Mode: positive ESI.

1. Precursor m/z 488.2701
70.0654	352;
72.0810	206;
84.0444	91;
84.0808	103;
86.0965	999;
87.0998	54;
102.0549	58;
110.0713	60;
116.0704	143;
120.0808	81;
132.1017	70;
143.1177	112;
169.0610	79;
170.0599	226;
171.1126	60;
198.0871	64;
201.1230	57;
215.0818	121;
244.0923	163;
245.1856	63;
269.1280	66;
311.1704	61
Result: Likely formula C21H37N5O8 ([M+H]+, ion C21H38N5O8+). A better scan would help confirm this. Confidence 0.72. It comes off at 2.2 min.
Assigned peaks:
- 70.0654: C4H8N+
- 72.0810: C4H10N+
- 84.0444: C4H6NO+
- 84.0808: C5H10N+
- 86.0965: C5H12N+
- 102.0549: C4H8NO2+
- 110.0713: C5H8N3+
- 116.0704: C5H10NO2+
- 132.1017: C6H14NO2+
- 143.1177: C7H15N2O+
- 169.0610: C7H9N2O3+
- 170.0599: C11H8NO+
- 171.1126: C8H15N2O2+
- 198.0871: C8H12N3O3+
- 201.1230: C9H17N2O3+
- 215.0818: C12H11N2O2+
- 244.0923: C9H14N3O5+
- 245.1856: C12H25N2O3+

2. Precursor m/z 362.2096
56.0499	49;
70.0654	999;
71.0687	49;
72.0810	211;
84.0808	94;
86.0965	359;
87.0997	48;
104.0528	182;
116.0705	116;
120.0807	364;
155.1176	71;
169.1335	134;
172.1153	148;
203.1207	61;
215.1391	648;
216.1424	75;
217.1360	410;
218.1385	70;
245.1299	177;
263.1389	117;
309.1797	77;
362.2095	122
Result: Likely formula C19H27N3O4 ([M+H]+, ion C19H28N3O4+). Confidence 0.80. It comes off at 2.2 min.
Assigned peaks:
- 56.0499: C3H6N+
- 70.0654: C4H8N+
- 72.0810: C4H10N+
- 84.0808: C5H10N+
- 86.0965: C5H12N+
- 116.0705: C5H10NO2+
- 155.1176: C8H15N2O+
- 169.1335: C9H17N2O+
- 215.1391: C10H19N2O3+
- 263.1389: C14H19N2O3+
- 309.1797: C16H25N2O4+
- 362.2095: C19H28N3O4+ precursor
Structure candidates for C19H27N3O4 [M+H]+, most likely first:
- 9% Pro-Phe-Val, CC(C)C(NC(=O)C(Cc1ccccc1)NC(=O)C1CCCN1)C(=O)O
- 3% Phe-Pro-Val, CC(C)C(NC(=O)C1CCCN1C(=O)C(N)Cc1ccccc1)C(=O)O
- 88% other

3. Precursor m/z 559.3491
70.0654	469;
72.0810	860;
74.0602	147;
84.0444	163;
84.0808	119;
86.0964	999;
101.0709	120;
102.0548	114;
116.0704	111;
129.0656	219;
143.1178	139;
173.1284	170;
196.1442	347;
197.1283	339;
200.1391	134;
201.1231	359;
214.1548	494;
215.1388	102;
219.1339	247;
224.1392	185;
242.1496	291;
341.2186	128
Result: Tentative composition C30H47N4O6+. This ion alone may not settle the call. Confidence 0.51. It comes off at 2.3 min.
Assigned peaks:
- 70.0654: C4H8N+
- 72.0810: C4H10N+
- 74.0602: C3H8NO+
- 84.0444: C4H6NO+
- 84.0808: C5H10N+
- 86.0964: C5H12N+
- 101.0709: C4H9N2O+
- 102.0548: C4H8NO2+
- 116.0704: C5H10NO2+
- 129.0656: C5H9N2O2+
- 143.1178: C7H15N2O+
- 173.1284: C8H17N2O2+
- 196.1442: C10H18N3O+
- 197.1283: C10H17N2O2+
- 200.1391: C9H18N3O2+
- 201.1231: C9H17N2O3+
- 214.1548: C10H20N3O2+
- 215.1388: C10H19N2O3+
- 219.1339: C9H19N2O4+
- 224.1392: C11H18N3O2+
- 242.1496: C11H20N3O3+
- 341.2186: C16H29N4O4+

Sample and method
Sample origin: Mus musculus
Mass spectrometer: Q Exactive
Study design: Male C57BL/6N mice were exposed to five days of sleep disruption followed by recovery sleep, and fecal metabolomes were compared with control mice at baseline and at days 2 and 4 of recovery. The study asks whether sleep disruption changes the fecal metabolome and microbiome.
Material: feces
Strain: C57BL/6N
Method: C18 UHPLC, Q Exactive, positive mode
Title: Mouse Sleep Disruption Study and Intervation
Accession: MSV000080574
